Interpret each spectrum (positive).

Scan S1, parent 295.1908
mass=109.0652;height=14 "C7H9O+"
mass=111.0439;height=20 "C6H7O2+"
mass=131.0838;height=6
mass=135.1166;height=9 "C10H15+"
mass=137.0601;height=71 "C8H9O2+"
mass=138.0633;height=18
mass=157.1024;height=10
mass=161.1310;height=7
mass=175.1152;height=19
mass=183.1140;height=10
mass=203.1794;height=9 "C15H23+"
mass=231.1732;height=19 "C16H23O+"
mass=249.1861;height=14 "C16H25O2+"
mass=250.1869;height=8
mass=277.1805;height=100 "C17H25O3+"
mass=278.1834;height=24
mass=279.1800;height=10
mass=295.1880;height=15 "precursor"
Call: Likely formula C17H26O4 ([M+H]+, ion C17H27O4+). Confidence 0.73. Observed at 4.3 min.

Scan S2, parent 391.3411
mass=133.0862;height=29
mass=149.0241;height=14
mass=151.0963;height=6 "C6H15O4+"
mass=177.1100;height=7
mass=195.1227;height=100 "C8H19O5+"
mass=196.1272;height=6
mass=239.2374;height=5
mass=250.1799;height=6
mass=262.1753;height=13
mass=313.2758;height=8
mass=350.2632;height=5
Call: [M+H]+ of C22H46O5; a weak lead is 2-[2-[2-(2-tetradecoxyethoxy)ethoxy]ethoxy]ethanol, CCCCCCCCCCCCCCOCCOCCOCCOCCO or something close to it. Likely class: Organooxygen compounds. Confidence 0.57. Observed at 7.9 min.
Ranked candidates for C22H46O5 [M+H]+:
2-[2-[2-(2-tetradecoxyethoxy)ethoxy]ethoxy]ethanol, CCCCCCCCCCCCCCOCCOCCOCCOCCO: 0.57
none of these: 0.43

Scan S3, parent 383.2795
mass=103.0547;height=4 "C8H7+"
mass=119.0481;height=5 "C8H7O+"
mass=121.0644;height=14 "C8H9O+"
mass=133.0853;height=7
mass=147.0796;height=5 "C10H11O+"
mass=165.0907;height=27 "C10H13O2+"
mass=177.1146;height=5
mass=209.1166;height=14 "C12H17O3+"
mass=271.1534;height=100 "C14H23O5+"
mass=272.1569;height=16
mass=277.2184;height=5
mass=383.2801;height=7 "precursor"
Call: [M+H]+ of C22H38O5; best candidate, uncertain: Triton X-45(n=4), CC(C)(C)CC(C)(C)c1ccc(OCCOCCOCCOCCO)cc1. Confidence 0.69. Observed at 5.6 min.
Ranked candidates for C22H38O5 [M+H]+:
Triton X-45(n=4), CC(C)(C)CC(C)(C)c1ccc(OCCOCCOCCOCCO)cc1: 0.69
CCCCCC(C)(C)c1ccc(OCCOCCOCCOCCO)cc1: 0.04
none of these: 0.27

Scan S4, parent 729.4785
mass=292.1868;height=4
mass=505.3242;height=2
mass=602.3780;height=42
mass=603.3786;height=15
mass=604.3869;height=3 "C34H54NO8+"
mass=615.4038;height=2 "C35H55N2O7+"
mass=616.3975;height=2
mass=708.4962;height=2
mass=729.4777;height=100 "precursor"
Call: Best ion formula, uncertain: C38H66N4NaO8+. This scan alone may not settle the call. Confidence 0.58. Observed at 7.8 min.

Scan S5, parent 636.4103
mass=105.0339;height=18 "C7H5O+"
mass=135.1167;height=5 "C10H15+"
mass=149.0598;height=100 "C9H9O2+"
mass=150.0629;height=12
mass=165.0888;height=6
mass=233.1902;height=17 "C16H25O+"
mass=277.2197;height=9
mass=281.1331;height=6 "C22H17+"
mass=311.2637;height=5
mass=619.3735;height=5
mass=636.4125;height=72 "precursor"
Call: Likely formula C35H54O9 ([M+NH4]+, ion C35H58NO9+). Likely class: Benzene and substituted derivatives. Confidence 0.88. Observed at 8.0 min.
Ranked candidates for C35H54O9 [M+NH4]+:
CC(C)(C)CC(C)(C)c1ccc(OCCOCCOCCOCCOCCOCCOCCOC(=O)c2ccccc2)cc1 (in silico): 0.17
CCCCCCCCc1ccc(OCCOCCOCCOCCOCCOCCOCCOC(=O)c2ccccc2)cc1: 0.04
none of these: 0.79

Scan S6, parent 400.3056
mass=121.0660;height=7
mass=165.0931;height=10
mass=209.1156;height=6
mass=227.1269;height=16 "C12H19O4+"
mass=233.1895;height=5
mass=271.1544;height=100 "C14H23O5+"
mass=272.1574;height=10
mass=296.2954;height=12 "C19H38NO+"
mass=297.2945;height=6
mass=383.2774;height=30 "C22H39O5+"
mass=384.2800;height=4
mass=400.3114;height=4
Call: [M+NH4]+ of C22H38O5; best candidate, uncertain: Triton X-45(n=4), CC(C)(C)CC(C)(C)c1ccc(OCCOCCOCCOCCO)cc1. Confidence 0.66. Observed at 5.6 min.
Ranked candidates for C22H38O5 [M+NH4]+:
Triton X-45(n=4), CC(C)(C)CC(C)(C)c1ccc(OCCOCCOCCOCCO)cc1: 0.66
CCCCCC(C)(C)c1ccc(OCCOCCOCCOCCO)cc1: 0.03
none of these: 0.31

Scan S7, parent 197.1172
mass=91.0516;height=5
mass=105.0694;height=37 "C8H9+"
mass=107.0864;height=20 "C8H11+"
mass=109.1011;height=7 "C8H13+"
mass=115.0569;height=7
mass=117.0686;height=8
mass=119.0833;height=8
mass=120.0918;height=9
mass=123.0771;height=6
mass=133.0657;height=6 "C9H9O+"
mass=133.1021;height=49 "C10H13+"
mass=135.1161;height=27 "C10H15+"
mass=151.1120;height=8 "C10H15O+"
mass=161.0962;height=13 "C11H13O+"
mass=162.1017;height=6
mass=179.1066;height=76 "C11H15O2+"
mass=180.1091;height=10
mass=197.1175;height=100 "precursor"
Call: [M+H]+ of C11H16O3, probably Loliolide, CC1(C)CC(O)CC2(C)OC(=O)C=C12. Likely class: Benzofurans. Confidence 0.81. Observed at 2.7 min.
Ranked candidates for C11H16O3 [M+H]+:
Loliolide, CC1(C)CC(O)CC2(C)OC(=O)C=C12: 0.81
none of these: 0.19

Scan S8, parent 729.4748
mass=313.2739;height=9 "C19H37O3+"
mass=338.2657;height=5
mass=374.3010;height=7
mass=375.3078;height=7
mass=433.2071;height=8
mass=602.3754;height=45 "C31H53N3NaO7+"
mass=603.3781;height=13
mass=604.3922;height=7
mass=615.4077;height=5
mass=616.3903;height=11 "C32H55N3NaO7+"
mass=708.4932;height=7
mass=709.4920;height=6
mass=727.4608;height=12
mass=729.4747;height=100 "precursor"
Call: Likely formula C38H66N4O8 ([M+Na]+, ion C38H66N4NaO8+). This scan alone may not settle the call. Confidence 0.79. Observed at 7.7 min.

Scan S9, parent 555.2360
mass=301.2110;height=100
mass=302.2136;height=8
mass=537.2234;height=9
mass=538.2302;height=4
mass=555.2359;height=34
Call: Best ion formula, uncertain: C33H32N4NaO3+. Another ion of the same compound would help confirm this. Observed at 8.7 min.

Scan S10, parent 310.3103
mass=97.0650;height=7 "C6H9O+"
mass=97.1016;height=5 "C7H13+"
mass=111.1178;height=5 "C8H15+"
mass=114.0905;height=7 "C6H12NO+"
mass=139.1097;height=4
mass=156.1382;height=5 "C9H18NO+"
mass=165.1600;height=4
mass=195.1714;height=4
mass=198.1855;height=5 "C12H24NO+"
mass=212.2011;height=4 "C13H26NO+"
mass=219.2128;height=4
mass=226.2147;height=4
mass=227.2203;height=5
mass=275.2733;height=19 "C20H35+"
mass=276.2818;height=5
mass=293.2835;height=37 "C20H37O+"
mass=294.2852;height=11
mass=310.3109;height=100 "precursor"
Call: Best ion formula, uncertain: C20H40NO+. Confidence 0.82. Observed at 9.0 min.

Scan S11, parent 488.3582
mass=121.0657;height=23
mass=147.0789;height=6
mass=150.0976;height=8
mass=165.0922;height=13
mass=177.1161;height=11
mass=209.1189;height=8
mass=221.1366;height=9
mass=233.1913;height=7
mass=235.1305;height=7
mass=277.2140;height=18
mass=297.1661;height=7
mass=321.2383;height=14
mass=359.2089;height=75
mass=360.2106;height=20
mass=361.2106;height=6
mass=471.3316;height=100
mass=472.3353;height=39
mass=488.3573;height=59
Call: The ion is C26H50NO7+. This scan alone may not settle the call. Observed at 5.5 min.

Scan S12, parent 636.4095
mass=105.0338;height=12 "C7H5O+"
mass=121.0652;height=9 "C8H9O+"
mass=149.0602;height=100 "C9H9O2+"
mass=150.0636;height=18
mass=193.0831;height=4
mass=233.1940;height=8
mass=277.2180;height=4
mass=636.4069;height=53 "precursor"
Call: Likely formula C35H54O9 ([M+NH4]+, ion C35H58NO9+). Likely class: Benzene and substituted derivatives. Confidence 0.89. Observed at 8.0 min.
Ranked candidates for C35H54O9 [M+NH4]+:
CC(C)(C)CC(C)(C)c1ccc(OCCOCCOCCOCCOCCOCCOCCOC(=O)c2ccccc2)cc1 (in silico): 0.17
CCCCCCCCc1ccc(OCCOCCOCCOCCOCCOCCOCCOC(=O)c2ccccc2)cc1: 0.04
none of these: 0.79

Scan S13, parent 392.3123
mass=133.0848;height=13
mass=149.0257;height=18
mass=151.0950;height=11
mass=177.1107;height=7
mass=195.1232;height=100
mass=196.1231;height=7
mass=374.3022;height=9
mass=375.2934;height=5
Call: Tentative formulas, best first: C19H42N3O5+, score 0.79. Top candidate: [M+H]+ of C19H41N3O5. Assuming C19H42N3O5+: fragments: 374.3022 C19H40N3O4+, 195.1232 C8H19O5+. Observed at 7.3 min.

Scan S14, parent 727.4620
mass=220.0930;height=6
mass=290.1690;height=6
mass=347.1931;height=2
mass=376.3190;height=6
mass=385.2459;height=3
mass=503.3021;height=3
mass=600.3628;height=53
mass=601.3653;height=16
mass=602.3712;height=4
mass=613.3958;height=2
mass=614.3820;height=7
mass=615.3834;height=4 "C34H56NaO8+"
mass=706.4815;height=2
mass=727.4619;height=100 "precursor"
Call: Best ion formula, uncertain: C38H64N4NaO8+. Confidence 0.51. Observed at 7.2 min.

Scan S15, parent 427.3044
mass=121.0641;height=24 "C8H9O+"
mass=133.0880;height=14
mass=147.0810;height=5 "C10H11O+"
mass=165.0911;height=25 "C10H13O2+"
mass=177.1095;height=12
mass=209.1184;height=17 "C12H17O3+"
mass=227.1311;height=11
mass=233.1904;height=19 "C16H25O+ from *CCOc1ccc(C(C)(C)CC(C)(C)C)cc1"
mass=271.1512;height=8
mass=272.1510;height=6
mass=277.2168;height=13 "C18H29O2+ from *CCOCCOc1ccc(C(C)(C)CC(C)(C)C)cc1"
mass=278.2191;height=17
mass=315.1800;height=100 "C16H27O6+ from *c1ccc(OCCOCCOCCOCCOCCO)cc1"
mass=315.2351;height=8
mass=316.1816;height=23
mass=427.3036;height=29 "precursor"
Call: [M+H]+ of C24H42O6, probably CC(C)(C)CC(C)(C)c1ccc(OCCOCCOCCOCCOCCO)cc1. Likely class: Benzene and substituted derivatives. Confidence 0.72. Observed at 5.5 min.
Ranked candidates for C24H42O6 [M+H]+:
CC(C)(C)CC(C)(C)c1ccc(OCCOCCOCCOCCOCCO)cc1: 0.72
none of these: 0.28

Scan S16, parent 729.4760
mass=184.0835;height=2 "C9H11N3Na+"
mass=220.0934;height=5
mass=292.1858;height=2 "C12H26N3O5+"
mass=293.1938;height=2
mass=337.1010;height=3
mass=490.2488;height=3 "C23H37N3NaO7+"
mass=491.2555;height=2
mass=519.3420;height=3
mass=601.3824;height=2
mass=602.3764;height=32
mass=603.3802;height=9
mass=604.3809;height=4
mass=616.3906;height=15 "C32H55N3NaO7+"
mass=617.3994;height=8
mass=727.4532;height=8
mass=727.6155;height=3
mass=729.4751;height=100 "precursor"
Call: Likely formula C38H66N4O8 ([M+Na]+, ion C38H66N4NaO8+). This scan alone may not settle the call. Confidence 0.82. Observed at 7.7 min.

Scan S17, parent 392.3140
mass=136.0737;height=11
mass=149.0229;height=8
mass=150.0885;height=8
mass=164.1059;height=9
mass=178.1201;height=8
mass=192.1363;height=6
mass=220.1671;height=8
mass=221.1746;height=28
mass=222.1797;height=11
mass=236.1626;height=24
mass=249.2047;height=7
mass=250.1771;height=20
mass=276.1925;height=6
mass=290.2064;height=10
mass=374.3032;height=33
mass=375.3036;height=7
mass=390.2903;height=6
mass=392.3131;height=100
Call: Best ion formula, uncertain: C24H42NO3+. This scan alone may not settle the call. Observed at 7.4 min.

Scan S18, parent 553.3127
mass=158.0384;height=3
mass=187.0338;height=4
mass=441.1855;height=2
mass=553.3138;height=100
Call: The ion is C31H46NaO7+. Another ion of the same compound would help confirm this. Observed at 8.2 min.

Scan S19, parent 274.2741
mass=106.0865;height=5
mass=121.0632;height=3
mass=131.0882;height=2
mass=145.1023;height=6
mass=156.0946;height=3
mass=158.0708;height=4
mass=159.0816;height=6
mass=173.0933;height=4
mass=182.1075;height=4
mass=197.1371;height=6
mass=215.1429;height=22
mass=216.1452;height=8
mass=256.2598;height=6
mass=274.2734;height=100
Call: The ion is C16H36NO2+. Observed at 3.3 min.

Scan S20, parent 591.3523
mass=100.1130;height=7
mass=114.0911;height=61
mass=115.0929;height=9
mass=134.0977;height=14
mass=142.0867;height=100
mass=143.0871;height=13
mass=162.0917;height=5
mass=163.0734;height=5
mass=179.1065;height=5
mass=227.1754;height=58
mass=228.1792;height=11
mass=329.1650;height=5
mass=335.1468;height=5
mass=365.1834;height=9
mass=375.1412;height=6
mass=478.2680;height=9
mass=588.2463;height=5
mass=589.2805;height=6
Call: Fragments with one fitting formula: 142.0867 C7H12NO2+, 100.1130 C6H14N+. Observed at 3.2 min.

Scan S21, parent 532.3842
mass=121.0640;height=7 "C8H9O+"
mass=133.0869;height=8
mass=147.0791;height=7
mass=149.0944;height=5
mass=165.0902;height=9 "C10H13O2+"
mass=177.1112;height=10
mass=217.1703;height=6
mass=221.1387;height=5
mass=233.1895;height=22 "C16H25O+ from *CCOc1ccc(C(C)(C)CC(C)(C)C)cc1"
mass=277.2163;height=21 "C18H29O2+ from *CCOCCOc1ccc(C(C)(C)CC(C)(C)C)cc1"
mass=315.1761;height=5
mass=321.2444;height=8
mass=403.2311;height=25 "C20H35O8+ from *c1ccc(OCCOCCOCCOCCOCCOCCOCCO)cc1"
mass=404.2324;height=8
mass=471.3277;height=5
mass=515.3572;height=89 "C28H51O8+"
mass=516.3615;height=36
mass=532.3842;height=100 "precursor"
Call: [M+NH4]+ of C28H50O8, probably CC(C)(C)CC(C)(C)c1ccc(OCCOCCOCCOCCOCCOCCOCCO)cc1. Likely class: Benzene and substituted derivatives. Confidence 0.75. Observed at 5.5 min.
Ranked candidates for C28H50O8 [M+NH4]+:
CC(C)(C)CC(C)(C)c1ccc(OCCOCCOCCOCCOCCOCCOCCO)cc1: 0.75
CCCCCC(C)(C)c1ccc(OCCOCCOCCOCCOCCOCCOCCO)cc1: 0.04
none of these: 0.21

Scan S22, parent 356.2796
mass=121.0652;height=11 "C8H9O+"
mass=165.0912;height=14 "C10H13O2+"
mass=227.1286;height=100 "C12H19O4+"
mass=228.1317;height=14
Call: [M+NH4]+ of C20H34O4; best candidate, uncertain: CC(C)(C)CC(C)(C)c1ccc(OCCOCCOCCO)cc1. Likely class: Benzene and substituted derivatives. Confidence 0.63. Observed at 5.6 min.
Ranked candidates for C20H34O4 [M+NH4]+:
CC(C)(C)CC(C)(C)c1ccc(OCCOCCOCCO)cc1: 0.63
CCCCCC(C)(C)c1ccc(OCCOCCOCCO)cc1: 0.06
none of these: 0.31

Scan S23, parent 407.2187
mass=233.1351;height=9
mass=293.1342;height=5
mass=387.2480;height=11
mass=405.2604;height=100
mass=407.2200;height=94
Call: Best ion formula, uncertain: C24H32NaO4+. This scan alone may not settle the call. Observed at 5.8 min.

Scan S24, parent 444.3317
mass=121.0648;height=21 "C8H9O+"
mass=133.0848;height=10
mass=147.0811;height=5 "C10H11O+"
mass=165.0909;height=14 "C10H13O2+"
mass=166.0938;height=5
mass=177.1147;height=7
mass=209.1148;height=5
mass=233.1898;height=11 "C16H25O+ from *CCOc1ccc(C(C)(C)CC(C)(C)C)cc1"
mass=277.2161;height=10
mass=278.2157;height=5
mass=315.1795;height=76 "C16H27O6+ from *c1ccc(OCCOCCOCCOCCOCCO)cc1"
mass=316.1838;height=27
mass=317.1847;height=5
mass=321.2444;height=5
mass=427.3034;height=100 "C24H43O6+"
mass=428.3067;height=23
mass=429.3093;height=5
mass=444.3293;height=13 "precursor"
Call: [M+NH4]+ of C24H42O6, probably CC(C)(C)CC(C)(C)c1ccc(OCCOCCOCCOCCOCCO)cc1. Likely class: Benzene and substituted derivatives. Confidence 0.75. Observed at 5.6 min.
Ranked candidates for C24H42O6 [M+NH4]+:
CC(C)(C)CC(C)(C)c1ccc(OCCOCCOCCOCCOCCO)cc1: 0.75
CCCCCC(C)(C)c1ccc(OCCOCCOCCOCCOCCO)cc1: 0.05
none of these: 0.20

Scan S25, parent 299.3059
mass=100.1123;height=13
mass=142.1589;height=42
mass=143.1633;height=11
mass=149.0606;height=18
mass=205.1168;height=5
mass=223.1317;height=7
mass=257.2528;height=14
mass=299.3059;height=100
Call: Fragments with one fitting formula: 142.1589 C9H20N+, 100.1123 C6H14N+. Observed at 3.4 min.

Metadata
Organism or sample type: Cyanobacteria
Acquired on: maXis
Project: Cyanobacteria Plate 32 33 34
Repository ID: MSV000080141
